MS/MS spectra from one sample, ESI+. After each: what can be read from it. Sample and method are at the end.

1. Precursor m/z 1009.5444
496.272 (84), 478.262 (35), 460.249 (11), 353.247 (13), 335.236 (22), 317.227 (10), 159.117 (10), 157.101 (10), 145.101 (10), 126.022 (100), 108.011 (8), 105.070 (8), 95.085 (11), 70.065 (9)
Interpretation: Ion formula probably C52H85N2O13S2+. This ion alone may not settle the call. It comes off at 318 s.
Peaks: m/z 70.065 C4H8N+; m/z 95.085 C7H11+; m/z 105.070 C8H9+; m/z 108.011 C2H6NO2S+; m/z 126.022 C2H8NO3S+; m/z 145.101 C11H13+; m/z 157.101 C12H13+; m/z 159.117 C12H15+; m/z 478.262 C26H40NO5S+; m/z 496.272 C26H42NO6S+

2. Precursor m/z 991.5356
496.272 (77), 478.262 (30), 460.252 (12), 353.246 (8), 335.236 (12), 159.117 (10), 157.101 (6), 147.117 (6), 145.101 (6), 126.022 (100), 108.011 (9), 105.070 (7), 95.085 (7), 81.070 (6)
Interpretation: Ion formula probably C52H83N2O12S2+. It comes off at 314 s.
Peaks: m/z 81.070 C6H9+; m/z 95.085 C7H11+; m/z 105.070 C8H9+; m/z 108.011 C2H6NO2S+; m/z 126.022 C2H8NO3S+; m/z 145.101 C11H13+; m/z 147.117 C11H15+; m/z 157.101 C12H13+; m/z 159.117 C12H15+; m/z 460.252 C26H38NO4S+; m/z 478.262 C26H40NO5S+; m/z 496.272 C26H42NO6S+

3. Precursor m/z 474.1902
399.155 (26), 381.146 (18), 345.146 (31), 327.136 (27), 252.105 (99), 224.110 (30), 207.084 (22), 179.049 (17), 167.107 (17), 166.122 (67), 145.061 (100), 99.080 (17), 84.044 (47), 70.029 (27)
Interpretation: Fragments with one fitting formula: 166.122 C10H16NO+, 145.061 C5H9N2O3+, 99.080 C6H11O+, 84.044 C4H6NO+, 70.029 C3H4NO+. Formula candidates: C20H32N3O8S+ (95% of fragment height). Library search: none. It comes off at 292 s.

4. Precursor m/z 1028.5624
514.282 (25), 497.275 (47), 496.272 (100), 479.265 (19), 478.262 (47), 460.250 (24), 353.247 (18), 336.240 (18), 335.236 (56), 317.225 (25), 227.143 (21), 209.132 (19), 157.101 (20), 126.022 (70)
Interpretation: The ion is C52H87N2O14S2+. What was isolated is the M+1 isotope of that ion. It comes off at 310 s.

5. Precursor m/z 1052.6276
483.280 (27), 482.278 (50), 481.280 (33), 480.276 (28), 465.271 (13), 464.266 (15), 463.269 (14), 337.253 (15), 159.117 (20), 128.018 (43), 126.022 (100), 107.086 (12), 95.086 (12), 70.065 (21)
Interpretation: Fragments with one fitting formula: 159.117 C12H15+, 107.086 C8H11+, 95.086 C7H11+, 70.065 C4H8N+. Formula: undetermined. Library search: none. It comes off at 299 s.

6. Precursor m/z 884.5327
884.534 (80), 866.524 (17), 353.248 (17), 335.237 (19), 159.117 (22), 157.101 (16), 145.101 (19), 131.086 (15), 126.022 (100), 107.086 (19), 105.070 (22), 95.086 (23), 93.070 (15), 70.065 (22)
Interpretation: Ion formula probably C42H82N3O12S2+. This ion alone may not settle the call. It comes off at 318 s.
Peaks: m/z 70.065 C4H8N+; m/z 93.070 C7H9+; m/z 95.086 C7H11+; m/z 105.070 C8H9+; m/z 107.086 C8H11+; m/z 126.022 C2H8NO3S+; m/z 131.086 C10H11+; m/z 145.101 C11H13+; m/z 157.101 C12H13+; m/z 159.117 C12H15+; m/z 866.524 C42H80N3O11S2+ (loss of H2O); m/z 884.534 C42H82N3O12S2+ precursor

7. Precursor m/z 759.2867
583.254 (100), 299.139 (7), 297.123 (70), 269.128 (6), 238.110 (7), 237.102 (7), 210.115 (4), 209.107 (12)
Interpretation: Losses from the precursor: C6H8O6 to 583.254. Formula candidates: C39H43N4O12+ (97% of fragment height). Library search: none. It comes off at 345 s.

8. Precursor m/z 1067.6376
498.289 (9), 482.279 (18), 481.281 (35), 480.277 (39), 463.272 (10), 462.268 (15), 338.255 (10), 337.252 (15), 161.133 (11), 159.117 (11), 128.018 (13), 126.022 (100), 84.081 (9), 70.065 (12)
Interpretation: Fragments with one fitting formula: 161.133 C12H17+, 159.117 C12H15+, 84.081 C5H10N+, 70.065 C4H8N+. Formula: undetermined. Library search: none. It comes off at 299 s.

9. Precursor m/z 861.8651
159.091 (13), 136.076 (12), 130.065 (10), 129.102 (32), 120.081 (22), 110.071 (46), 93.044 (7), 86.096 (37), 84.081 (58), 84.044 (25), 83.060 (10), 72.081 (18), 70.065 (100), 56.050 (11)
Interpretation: Fragments with one fitting formula: 159.091 C10H11N2+, 136.076 C8H10NO+, 130.065 C9H8N+, 129.102 C6H13N2O+, 120.081 C8H10N+, 110.071 C5H8N3+, 93.044 C5H5N2+, 86.096 C5H12N+, 84.081 C5H10N+, 84.044 C4H6NO+, 83.060 C4H7N2+, 72.081 C4H10N+, 70.065 C4H8N+, 56.050 C3H6N+. Formula: undetermined. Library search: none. It comes off at 294 s.

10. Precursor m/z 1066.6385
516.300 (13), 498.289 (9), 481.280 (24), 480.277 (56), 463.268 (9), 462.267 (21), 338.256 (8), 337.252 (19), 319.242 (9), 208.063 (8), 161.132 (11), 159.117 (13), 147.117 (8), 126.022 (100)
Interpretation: Likely formula C29H40N4O5 ([2M+NH4]+, ion C58H84N9O10+). This ion alone may not settle the call. It comes off at 298 s.
Peaks: m/z 147.117 C11H15+; m/z 159.117 C12H15+; m/z 161.132 C12H17+; m/z 319.242 C24H31+; m/z 337.252 C24H33O+; m/z 462.267 C18H36N7O7+

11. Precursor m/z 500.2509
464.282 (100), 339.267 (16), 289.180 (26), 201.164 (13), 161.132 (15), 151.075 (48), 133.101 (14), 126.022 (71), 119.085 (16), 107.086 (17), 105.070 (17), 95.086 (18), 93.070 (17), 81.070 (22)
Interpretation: Likely formula C24H34O10 ([M+NH4]+, ion C24H38NO10+). A better scan would help confirm this. It comes off at 325 s.
Peaks: m/z 81.070 C6H9+; m/z 93.070 C7H9+; m/z 95.086 C7H11+; m/z 105.070 C8H9+; m/z 107.086 C8H11+; m/z 119.085 C9H11+; m/z 133.101 C10H13+; m/z 151.075 C9H11O2+; m/z 161.132 C12H17+; m/z 201.164 C15H21+; m/z 289.180 C18H25O3+

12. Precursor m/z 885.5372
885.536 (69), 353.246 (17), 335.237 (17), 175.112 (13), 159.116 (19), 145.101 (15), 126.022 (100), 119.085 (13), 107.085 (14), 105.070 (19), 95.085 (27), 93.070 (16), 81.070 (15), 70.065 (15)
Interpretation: Fragments with one fitting formula: 159.116 C12H15+, 145.101 C11H13+, 119.085 C9H11+, 107.085 C8H11+, 105.070 C8H9+, 95.085 C7H11+, 93.070 C7H9+, 81.070 C6H9+, 70.065 C4H8N+. Formula: undetermined. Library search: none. It comes off at 315 s.

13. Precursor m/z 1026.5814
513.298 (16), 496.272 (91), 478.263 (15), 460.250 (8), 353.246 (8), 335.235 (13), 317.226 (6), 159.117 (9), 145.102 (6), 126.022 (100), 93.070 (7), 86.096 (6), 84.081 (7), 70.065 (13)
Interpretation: Fragments with one fitting formula: 159.117 C12H15+, 93.070 C7H9+, 86.096 C5H12N+, 84.081 C5H10N+, 70.065 C4H8N+. Formula: undetermined. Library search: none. It comes off at 316 s.

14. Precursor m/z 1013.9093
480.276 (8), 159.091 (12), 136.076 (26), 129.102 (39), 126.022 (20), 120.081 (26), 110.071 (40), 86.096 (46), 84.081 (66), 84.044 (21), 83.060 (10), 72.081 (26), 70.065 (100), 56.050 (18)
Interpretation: Fragments with one fitting formula: 159.091 C10H11N2+, 136.076 C8H10NO+, 129.102 C6H13N2O+, 120.081 C8H10N+, 110.071 C5H8N3+, 86.096 C5H12N+, 84.081 C5H10N+, 84.044 C4H6NO+, 83.060 C4H7N2+, 72.081 C4H10N+, 70.065 C4H8N+, 56.050 C3H6N+. Formula: undetermined. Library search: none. It comes off at 300 s.

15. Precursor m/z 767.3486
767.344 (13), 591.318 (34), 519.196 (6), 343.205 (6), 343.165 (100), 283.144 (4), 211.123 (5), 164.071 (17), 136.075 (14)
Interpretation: Ion formula probably C39H51N4O12+. It comes off at 288 s.
Peaks: m/z 136.075 C8H10NO+; m/z 164.071 C9H10NO2+; m/z 211.123 C14H15N2+; m/z 283.144 C17H19N2O2+; m/z 343.165 C19H23N2O4+; m/z 343.205 C25H27O+; m/z 519.196 C25H31N2O10+; m/z 591.318 C33H43N4O6+; m/z 767.344 C39H51N4O12+ precursor

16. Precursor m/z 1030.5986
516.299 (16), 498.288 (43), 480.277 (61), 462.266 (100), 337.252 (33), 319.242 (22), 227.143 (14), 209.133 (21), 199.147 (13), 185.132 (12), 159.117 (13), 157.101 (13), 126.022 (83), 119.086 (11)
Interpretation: Fragments with one fitting formula: 159.117 C12H15+, 157.101 C12H13+, 119.086 C9H11+. Formula: undetermined. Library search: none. It comes off at 338 s.

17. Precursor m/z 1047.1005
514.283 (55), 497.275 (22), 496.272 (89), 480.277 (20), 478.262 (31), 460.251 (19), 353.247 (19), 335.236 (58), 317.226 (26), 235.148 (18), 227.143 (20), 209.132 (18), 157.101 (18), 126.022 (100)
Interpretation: Fragments with one fitting formula: 157.101 C12H13+. Formula: undetermined. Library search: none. It comes off at 311 s.

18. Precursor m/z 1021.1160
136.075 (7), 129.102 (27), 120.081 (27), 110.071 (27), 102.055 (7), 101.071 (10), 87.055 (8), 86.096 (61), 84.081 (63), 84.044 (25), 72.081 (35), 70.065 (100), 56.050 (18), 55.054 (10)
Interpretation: Fragments with one fitting formula: 136.075 C8H10NO+, 129.102 C6H13N2O+, 120.081 C8H10N+, 110.071 C5H8N3+, 102.055 C4H8NO2+, 101.071 C4H9N2O+, 87.055 C3H7N2O+, 86.096 C5H12N+, 84.081 C5H10N+, 84.044 C4H6NO+, 72.081 C4H10N+, 70.065 C4H8N+, 56.050 C3H6N+, 55.054 C4H7+. Formula: undetermined. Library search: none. It comes off at 311 s.

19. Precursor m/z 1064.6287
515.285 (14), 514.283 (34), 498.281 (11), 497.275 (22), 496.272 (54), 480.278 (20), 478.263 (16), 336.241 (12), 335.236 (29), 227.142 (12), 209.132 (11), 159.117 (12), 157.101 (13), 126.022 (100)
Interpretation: Fragments with one fitting formula: 159.117 C12H15+, 157.101 C12H13+. Formula: undetermined. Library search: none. It comes off at 312 s.

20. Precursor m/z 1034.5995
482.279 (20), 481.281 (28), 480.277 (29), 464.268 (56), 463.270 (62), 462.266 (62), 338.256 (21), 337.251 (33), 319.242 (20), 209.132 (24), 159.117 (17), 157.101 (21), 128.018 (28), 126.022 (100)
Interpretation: Fragments with one fitting formula: 159.117 C12H15+, 157.101 C12H13+. Formula: undetermined. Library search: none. It comes off at 345 s.

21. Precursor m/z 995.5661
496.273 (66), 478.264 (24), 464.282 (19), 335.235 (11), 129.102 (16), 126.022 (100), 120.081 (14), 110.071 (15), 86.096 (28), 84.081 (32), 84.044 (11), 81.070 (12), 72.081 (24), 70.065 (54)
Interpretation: Fragments with one fitting formula: 129.102 C6H13N2O+, 120.081 C8H10N+, 110.071 C5H8N3+, 86.096 C5H12N+, 84.081 C5H10N+, 84.044 C4H6NO+, 81.070 C6H9+, 72.081 C4H10N+, 70.065 C4H8N+. Formula: undetermined. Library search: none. It comes off at 315 s.

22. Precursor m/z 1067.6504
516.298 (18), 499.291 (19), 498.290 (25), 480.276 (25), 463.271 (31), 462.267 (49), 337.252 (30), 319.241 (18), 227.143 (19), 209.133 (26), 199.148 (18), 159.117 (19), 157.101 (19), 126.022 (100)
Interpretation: [2M+Na]+ of C28H46N2O7; a weak lead is CC(CCC(=O)NCC(=O)NCC(=O)O)C1CCC2C3C(O)CC4CC(O)CCC4(C)C3CC(O)C12C or something close to it. This ion alone may not settle the call. It comes off at 334 s.
Peaks: m/z 157.101 C12H13+; m/z 159.117 C12H15+; m/z 199.148 C15H19+; m/z 209.133 C16H17+; m/z 227.143 C16H19O+; m/z 319.241 C24H31+; m/z 337.252 C24H33O+; m/z 480.276 C20H43NNaO10+

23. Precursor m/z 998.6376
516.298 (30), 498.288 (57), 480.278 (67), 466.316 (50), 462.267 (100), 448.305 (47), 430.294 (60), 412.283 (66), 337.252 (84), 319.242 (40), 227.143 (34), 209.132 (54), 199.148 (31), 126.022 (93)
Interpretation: Ion formula probably C54H88N5O12+. This ion alone may not settle the call. It comes off at 343 s.
Peaks: m/z 199.148 C15H19+; m/z 209.132 C16H17+; m/z 227.143 C16H19O+; m/z 319.242 C24H31+; m/z 337.252 C24H33O+; m/z 430.294 C26H40NO4+

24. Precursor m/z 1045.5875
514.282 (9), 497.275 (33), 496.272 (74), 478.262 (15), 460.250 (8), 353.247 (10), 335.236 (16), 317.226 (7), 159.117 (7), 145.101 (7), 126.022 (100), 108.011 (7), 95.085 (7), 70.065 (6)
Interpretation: Likely formula C27H45NO6S ([2M+Na]+, ion C54H90N2NaO12S2+). This ion alone may not settle the call. It comes off at 318 s.
Peaks: m/z 70.065 C4H8N+; m/z 95.085 C7H11+; m/z 108.011 C2H6NO2S+; m/z 126.022 C2H8NO3S+; m/z 145.101 C11H13+; m/z 159.117 C12H15+

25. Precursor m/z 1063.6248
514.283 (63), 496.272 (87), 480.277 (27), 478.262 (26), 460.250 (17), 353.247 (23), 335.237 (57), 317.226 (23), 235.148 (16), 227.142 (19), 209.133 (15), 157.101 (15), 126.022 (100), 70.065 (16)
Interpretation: Fragments with one fitting formula: 157.101 C12H13+, 70.065 C4H8N+. Formula: undetermined. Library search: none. It comes off at 309 s.

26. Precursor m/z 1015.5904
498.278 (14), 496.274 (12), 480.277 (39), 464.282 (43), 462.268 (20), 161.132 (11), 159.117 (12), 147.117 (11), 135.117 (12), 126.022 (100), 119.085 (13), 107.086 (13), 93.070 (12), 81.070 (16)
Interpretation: Fragments with one fitting formula: 161.132 C12H17+, 159.117 C12H15+, 147.117 C11H15+, 135.117 C10H15+, 119.085 C9H11+, 107.086 C8H11+, 93.070 C7H9+, 81.070 C6H9+. Formula: undetermined. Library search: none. It comes off at 315 s.

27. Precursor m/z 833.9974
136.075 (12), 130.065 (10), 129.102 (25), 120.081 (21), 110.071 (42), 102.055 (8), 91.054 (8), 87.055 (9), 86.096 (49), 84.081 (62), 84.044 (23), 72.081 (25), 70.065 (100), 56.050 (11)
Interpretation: Fragments with one fitting formula: 136.075 C8H10NO+, 130.065 C9H8N+, 129.102 C6H13N2O+, 120.081 C8H10N+, 110.071 C5H8N3+, 102.055 C4H8NO2+, 91.054 C7H7+, 87.055 C3H7N2O+, 86.096 C5H12N+, 84.081 C5H10N+, 84.044 C4H6NO+, 72.081 C4H10N+, 70.065 C4H8N+, 56.050 C3H6N+. Formula: undetermined. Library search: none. It comes off at 297 s.

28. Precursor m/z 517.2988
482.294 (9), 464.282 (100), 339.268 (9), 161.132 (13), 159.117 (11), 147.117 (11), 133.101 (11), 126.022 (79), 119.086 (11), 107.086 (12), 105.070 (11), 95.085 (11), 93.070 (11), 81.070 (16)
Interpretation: Fragments with one fitting formula: 161.132 C12H17+, 159.117 C12H15+, 147.117 C11H15+, 133.101 C10H13+, 119.086 C9H11+, 107.086 C8H11+, 105.070 C8H9+, 95.085 C7H11+, 93.070 C7H9+, 81.070 C6H9+. Formula: undetermined. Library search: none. It comes off at 315 s.

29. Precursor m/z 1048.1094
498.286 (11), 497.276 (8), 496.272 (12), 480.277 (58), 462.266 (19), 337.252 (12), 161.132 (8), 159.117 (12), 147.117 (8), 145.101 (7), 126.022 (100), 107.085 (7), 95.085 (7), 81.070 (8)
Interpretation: Fragments with one fitting formula: 161.132 C12H17+, 159.117 C12H15+, 147.117 C11H15+, 145.101 C11H13+, 107.085 C8H11+, 95.085 C7H11+, 81.070 C6H9+. Formula: undetermined. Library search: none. It comes off at 307 s.

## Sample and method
Organism or sample type: Mus musculus
Mass spectrometer: Q Exactive
Preparation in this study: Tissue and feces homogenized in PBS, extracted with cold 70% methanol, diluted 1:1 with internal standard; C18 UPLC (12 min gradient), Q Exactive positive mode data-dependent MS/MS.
This injection: genotype: wild type; extract: 70% methanol; material: gallbladder
Study: BAAT knockout mouse metabolome
MassIVE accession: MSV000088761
